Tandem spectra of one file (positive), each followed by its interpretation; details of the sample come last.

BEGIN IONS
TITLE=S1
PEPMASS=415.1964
75.0385 10
85.0282 13 C4H5O2+
91.0539 26 C7H7+
93.0689 14 C7H9+
119.0863 21
121.0995 85 C9H13+
122.1054 20
127.0362 17
137.0594 10 C8H9O2+
147.0401 13
147.0766 12
149.0949 100 C10H13O+
150.0918 16
167.1047 60 C10H15O2+
169.1144 11
175.0361 12 C10H7O3+
209.0278 12 C6H9O8+
217.0519 11 C5H13O9+
219.1008 11 C13H15O3+
235.1734 12
266.0986 11
271.0304 12
288.3052 16
293.1345 11 C16H21O5+
311.1491 85 C16H23O6+
334.0553 11
384.1441 16
392.1059 12
END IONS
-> The ion is C20H31O9+. This scan alone may not settle the call. Confidence 0.97. Retention 3.1 min.

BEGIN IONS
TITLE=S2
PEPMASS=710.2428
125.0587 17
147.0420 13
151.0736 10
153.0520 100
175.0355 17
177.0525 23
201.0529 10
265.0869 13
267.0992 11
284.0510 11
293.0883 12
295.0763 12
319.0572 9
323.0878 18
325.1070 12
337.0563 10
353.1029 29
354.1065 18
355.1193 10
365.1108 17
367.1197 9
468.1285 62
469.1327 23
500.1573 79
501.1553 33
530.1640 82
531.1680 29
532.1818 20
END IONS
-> Tentative formulas, best first: C36H40NO14+, score 0.11; C34H41NNaO14+, score 0.10. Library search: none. Retention 3.2 min.

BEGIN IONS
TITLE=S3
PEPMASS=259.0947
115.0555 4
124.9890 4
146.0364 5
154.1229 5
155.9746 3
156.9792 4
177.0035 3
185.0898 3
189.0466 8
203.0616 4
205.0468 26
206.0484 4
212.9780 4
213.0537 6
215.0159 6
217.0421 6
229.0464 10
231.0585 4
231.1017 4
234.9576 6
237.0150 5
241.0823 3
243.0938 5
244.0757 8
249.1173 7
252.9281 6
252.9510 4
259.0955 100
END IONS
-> The ion is C15H15O4+. This scan alone may not settle the call. Retention 3.2 min.

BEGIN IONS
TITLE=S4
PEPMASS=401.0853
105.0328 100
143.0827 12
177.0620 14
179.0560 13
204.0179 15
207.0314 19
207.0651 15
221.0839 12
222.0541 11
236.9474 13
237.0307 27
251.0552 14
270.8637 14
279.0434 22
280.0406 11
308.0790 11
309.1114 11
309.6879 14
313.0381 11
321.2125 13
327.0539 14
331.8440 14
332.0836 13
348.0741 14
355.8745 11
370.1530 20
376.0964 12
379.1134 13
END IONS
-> The ion is C20H17O9+. Another ion of the same compound would help confirm this. Some main peaks are unassigned, so the spectrum may be mixed. Retention 3.2 min.

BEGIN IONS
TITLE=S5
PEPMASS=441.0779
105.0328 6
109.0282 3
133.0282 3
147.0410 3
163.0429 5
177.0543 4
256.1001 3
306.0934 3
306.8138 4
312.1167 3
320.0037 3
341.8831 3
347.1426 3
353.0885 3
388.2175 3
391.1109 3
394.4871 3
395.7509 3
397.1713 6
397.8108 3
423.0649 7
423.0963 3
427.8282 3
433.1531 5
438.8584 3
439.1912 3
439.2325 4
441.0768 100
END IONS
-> The ion is C20H18NaO10+. Another ion of the same compound would help confirm this. Retention 3.2 min.

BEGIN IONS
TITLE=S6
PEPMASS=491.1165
145.0268 15 C9H5O2+
177.0536 100 C10H9O3+
178.0579 16
END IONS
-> C23H23O12+; most likely C23H22O12 as [M+H]+. No structure assigned. Class: Cinnamic acids and derivatives. Confidence 0.84. Retention 3.3 min.

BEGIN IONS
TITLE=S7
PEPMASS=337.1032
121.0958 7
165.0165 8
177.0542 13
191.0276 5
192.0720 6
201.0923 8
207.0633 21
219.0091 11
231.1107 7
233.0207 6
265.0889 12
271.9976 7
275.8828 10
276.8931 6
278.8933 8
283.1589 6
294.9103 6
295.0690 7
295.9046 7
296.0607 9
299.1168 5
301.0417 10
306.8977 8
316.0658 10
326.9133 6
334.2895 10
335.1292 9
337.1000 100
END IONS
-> Best ion formula, uncertain: C18H18NaO5+. Another ion of the same compound would help confirm this. Retention 3.3 min.

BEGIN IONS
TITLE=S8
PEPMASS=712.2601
121.0250 6
145.0207 5
145.0626 6 C10H9O+
150.0885 5
175.0359 8
177.0527 78 C10H9O3+
177.1588 4
178.0560 13
190.0793 5
206.1156 7 C12H16NO2+
207.0633 32 C11H11O4+
208.0649 8
325.1080 11
326.1371 45 C19H20NO4+
327.1420 7
344.1443 5
351.1059 7 C17H19O8+
353.1013 8 C20H17O6+
355.1144 10 C20H19O6+
356.1187 5
369.1223 6 C28H17O+
694.2484 100 C36H40NO13+
695.2505 27
696.2491 11
709.1647 7
710.1635 5
710.2020 5
712.2610 29 C36H42NO14+ (precursor)
END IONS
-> C36H42NO14+; most likely C36H41NO14 as [M+H]+. No structure assigned. Class: Cinnamic acids and derivatives. Confidence 0.87. Retention 3.3 min.

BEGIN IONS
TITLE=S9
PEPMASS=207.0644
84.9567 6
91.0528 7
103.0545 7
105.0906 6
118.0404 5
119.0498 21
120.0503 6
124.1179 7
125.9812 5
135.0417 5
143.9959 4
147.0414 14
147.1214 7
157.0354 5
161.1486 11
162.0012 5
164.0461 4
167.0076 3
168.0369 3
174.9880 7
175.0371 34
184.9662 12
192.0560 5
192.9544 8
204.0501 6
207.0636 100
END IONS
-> C11H11O4+; most likely C11H10O4 as [M+H]+. No structure assigned. Retention 3.3 min.

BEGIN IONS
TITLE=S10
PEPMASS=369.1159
105.0307 7
130.0357 5
147.0437 5 C9H7O2+
161.1761 5
162.0672 5
175.0342 19
177.0531 13 C10H9O3+
179.0741 7
192.0383 6
201.0074 7
207.0634 100 C11H11O4+
219.0160 9
229.0666 6
232.0456 6
277.1082 6
299.0479 5
308.0351 5
314.6996 7
317.0805 5
319.0835 5
320.8649 8
350.0678 6
351.0695 8
351.1034 24 C17H19O8+
363.1403 6
365.8617 5
367.1497 5
369.1169 16 C17H21O9+ (precursor)
END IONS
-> Tentatively Sinapoylhexoside, COc1cc(C=CC(=O)OC2OC(CO)C(O)C(O)C2O)cc(OC)c1O or a related isomer (C17H22O10, [M+H-H2O]+). Class: Cinnamic acids and derivatives. This scan alone may not settle the call. Confidence 0.61. Retention 3.4 min.
Structure candidates for C17H22O10 [M+H-H2O]+, most likely first: COc1cc(C=CC(=O)OCC(O)C(O)C(O)C(O)C=O)cc(OC)c1O 0.15 | COc1cc(C=CC(=O)OCC2OC(O)C(O)C(O)C2O)cc(OC)c1O 0.09 | Sinapoylhexoside, COc1cc(C=CC(=O)OC2OC(CO)C(O)C(O)C2O)cc(OC)c1O 0.09 | none of these 0.67

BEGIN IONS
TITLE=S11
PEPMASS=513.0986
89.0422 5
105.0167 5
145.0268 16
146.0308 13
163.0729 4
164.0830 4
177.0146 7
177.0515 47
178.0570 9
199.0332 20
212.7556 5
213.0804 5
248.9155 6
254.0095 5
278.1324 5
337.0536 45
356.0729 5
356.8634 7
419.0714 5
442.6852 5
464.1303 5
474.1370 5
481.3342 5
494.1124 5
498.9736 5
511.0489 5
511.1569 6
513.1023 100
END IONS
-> Small ions: 105.0167 C3H5O4+. Tentative formulas, best first: C21H25N2O9S2+, score 0.09. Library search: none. Retention 3.4 min.

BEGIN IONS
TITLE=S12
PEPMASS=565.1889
85.0275 37 C4H5O2+
129.0556 18
145.0508 10
147.0414 14 C9H7O2+
161.0107 9
167.0683 8 C9H11O3+
175.0349 21
177.0504 12
207.0620 100 C11H11O4+
208.0599 22
231.0228 8
257.0782 96 C15H13O4+
258.0793 24
260.0821 8
270.1425 8
273.0741 11 C15H13O5+
299.0932 14 C10H19O10+
320.1038 9
337.1058 13 C20H17O5+
350.0752 9
367.1132 9 C21H19O6+
367.1356 10 C18H23O8+
369.1264 16
385.1245 9 C21H21O7+
393.1504 8 C20H25O8+
403.1319 11 C21H23O8+
419.1291 10 C21H23O9+
563.1743 25
END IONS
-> C27H33O13+; most likely C27H32O13 as [M+H]+. No structure assigned. This scan alone may not settle the call. Confidence 0.91. Retention 3.4 min.
Structure candidates for C27H32O13 [M+H]+, most likely first: Pinocembrin 7-rhamnosylglucoside, CC1OC(OC2C(Oc3cc(O)c4c(c3)OC(c3ccccc3)CC4=O)OC(CO)C(O)C2O)C(O)C(O)C1O 0.10 | CC1OC(OCC2OC(Oc3cc(O)c4c(c3)OC(c3ccccc3)CC4=O)C(O)C(O)C2O)C(O)C(O)C1O 0.07 | none of these 0.83

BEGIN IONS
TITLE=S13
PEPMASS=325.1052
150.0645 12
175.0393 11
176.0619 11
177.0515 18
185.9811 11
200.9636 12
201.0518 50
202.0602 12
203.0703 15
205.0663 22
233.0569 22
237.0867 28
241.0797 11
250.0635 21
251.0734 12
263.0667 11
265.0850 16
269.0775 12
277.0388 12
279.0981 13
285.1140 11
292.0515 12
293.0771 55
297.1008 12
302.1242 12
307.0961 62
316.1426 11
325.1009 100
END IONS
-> Precursor loses CH4O to 293.0771, CH2O2 to 279.0981. No formula scored well. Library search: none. Retention 3.5 min.

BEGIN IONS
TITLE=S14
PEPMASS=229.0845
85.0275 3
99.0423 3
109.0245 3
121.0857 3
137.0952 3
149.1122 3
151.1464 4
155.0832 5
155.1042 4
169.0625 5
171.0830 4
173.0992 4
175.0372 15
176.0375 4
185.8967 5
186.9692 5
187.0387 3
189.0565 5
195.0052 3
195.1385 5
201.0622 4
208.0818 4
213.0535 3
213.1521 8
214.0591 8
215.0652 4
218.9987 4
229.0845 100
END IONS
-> The ion is C14H13O3+. This scan alone may not settle the call. Retention 3.5 min.

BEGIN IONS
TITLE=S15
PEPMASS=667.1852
127.0375 6 C6H7O3+
337.1062 8 C20H17O5+
346.0659 4
355.1182 6
361.0905 100 C18H17O8+
362.0940 12
665.2214 6
667.1882 31 C30H35O17+ (precursor)
END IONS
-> Tentatively COc1cc(-c2cc(=O)c3c(O)c(OC)c(O)c(OC)c3o2)ccc1OC1OC(COC(=O)CC(C)(O)CC(=O)O)C(O)C(O)C1O or a related isomer (C30H34O17, [M+H]+). Class: Flavonoids. Confidence 0.52. Retention 3.6 min.
Structure candidates for C30H34O17 [M+H]+, most likely first: COc1cc(-c2cc(=O)c3c(O)c(OC)c(OC4OC(COC(=O)CC(C)(O)CC(=O)O)C(O)C(O)C4O)c(OC)c3o2)ccc1O 0.13 | COc1cc(-c2cc(=O)c3c(O)c(OC)c(O)c(OC)c3o2)ccc1OC1OC(COC(=O)CC(C)(O)CC(=O)O)C(O)C(O)C1O 0.09 | COc1cc(-c2cc(=O)c3c(O)c(OC)c(OC4OC(COC(=O)CC(C)(O)CC(=O)O)C(O)C(O)C4O)cc3o2)cc(OC)c1O (in silico) 0.07 | none of these 0.71

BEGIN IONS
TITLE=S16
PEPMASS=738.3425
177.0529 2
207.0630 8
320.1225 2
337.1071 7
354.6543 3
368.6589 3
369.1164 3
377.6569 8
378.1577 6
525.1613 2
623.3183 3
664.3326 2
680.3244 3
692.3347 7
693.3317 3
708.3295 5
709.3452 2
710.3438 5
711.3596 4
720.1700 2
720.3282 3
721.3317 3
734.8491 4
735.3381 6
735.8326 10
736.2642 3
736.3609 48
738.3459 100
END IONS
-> Precursor loses CO to 710.3438, CH2O to 708.3295, CH2O2 to 692.3347. No formula scored well. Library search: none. Retention 3.6 min.

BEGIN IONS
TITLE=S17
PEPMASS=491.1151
117.0302 5
121.0266 5 C7H5O2+
121.0994 7 C9H13+
137.0605 6
145.0266 10 C9H5O2+
149.0639 8
150.0632 5
153.1216 5
175.2078 5
177.0258 5
177.0531 100 C10H9O3+
178.0559 11
179.0671 7
216.0313 5
259.0809 5 C11H15O7+
298.1097 6
303.1321 5
310.0840 5
320.0658 5
340.0531 6
351.1815 6
377.6584 6
378.1550 21
438.1505 8
443.1194 5
448.1330 7
480.1377 9
489.1613 6
END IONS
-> Best ion formula, uncertain: C23H23O12+. This scan alone may not settle the call. Confidence 0.76. Retention 3.6 min.

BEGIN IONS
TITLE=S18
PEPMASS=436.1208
77.0372 9 C6H5+
83.0425 7
105.0331 100 C7H5O+
120.0376 8
149.0088 8
167.0703 15 C9H11O3+
168.0387 10
168.0776 8
200.0453 10
207.0635 30 C11H11O4+
209.0801 13 C11H13O4+
253.0285 10
264.0684 9 C9H14NO8+
269.0708 8
269.1267 14
275.1602 8
279.0412 9
297.0567 17 C13H13O8+
302.7260 9
302.9828 8
304.3226 14
341.7566 9
356.1292 14
368.8835 8
383.0367 9
383.0764 41 C20H15O8+
391.4348 9
401.0817 9 C20H17O9+
END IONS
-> C20H22NO10+; most likely C20H18O10 as [M+NH4]+. No structure assigned. Class: Organooxygen compounds. This scan alone may not settle the call. Confidence 0.87. Retention 3.6 min.
Structure candidates for C20H18O10 [M+NH4]+, most likely first: O=C(OC(C(=O)O)C(O)C(O)C(OC(=O)c1ccccc1)C(=O)O)c1ccccc1 (in silico) 0.11 | O=C(OC(C(=O)O)C(O)C(OC(=O)c1ccccc1)C(O)C(=O)O)c1ccccc1 (in silico) 0.03 | none of these 0.86

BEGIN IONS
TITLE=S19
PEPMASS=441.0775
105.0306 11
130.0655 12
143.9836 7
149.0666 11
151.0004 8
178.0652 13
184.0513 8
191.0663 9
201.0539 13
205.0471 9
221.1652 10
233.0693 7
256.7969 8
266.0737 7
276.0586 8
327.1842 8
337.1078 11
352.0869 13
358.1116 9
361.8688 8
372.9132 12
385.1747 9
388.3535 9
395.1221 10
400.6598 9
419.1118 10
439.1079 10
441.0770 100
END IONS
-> The ion is C20H18NaO10+. Another ion of the same compound would help confirm this. Retention 3.7 min.

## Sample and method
Source: Citrus sinensis
MS platform: maXis 4G
Preparation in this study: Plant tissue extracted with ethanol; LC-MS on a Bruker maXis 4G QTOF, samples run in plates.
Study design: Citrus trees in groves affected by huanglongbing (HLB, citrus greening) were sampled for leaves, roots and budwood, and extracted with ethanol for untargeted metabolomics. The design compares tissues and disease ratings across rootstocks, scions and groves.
Strain: Temple
Hlb disease rating: 3
Genotype: rootstock: Cleopatra Mandarin
Material: Roots
Study: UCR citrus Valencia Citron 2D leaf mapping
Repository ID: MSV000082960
